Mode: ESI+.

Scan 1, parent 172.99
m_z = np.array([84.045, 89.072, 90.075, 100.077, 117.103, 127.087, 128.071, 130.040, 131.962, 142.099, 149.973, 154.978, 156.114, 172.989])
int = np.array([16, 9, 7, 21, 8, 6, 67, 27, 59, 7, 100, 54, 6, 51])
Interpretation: Probably not a sample metabolite as such: iron adduct ion, FeC6H8NNa+. Eluted at 10.2 min.

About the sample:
Source: Avena barbata
Acquired on: Q Exactive
Preparation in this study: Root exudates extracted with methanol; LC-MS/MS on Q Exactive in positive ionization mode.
Method: positive mode, MS/MS, Q Exactive
Extract: methanol
Time: 9 weeks
Setting: hydroponic culture
Material: root exudate
Data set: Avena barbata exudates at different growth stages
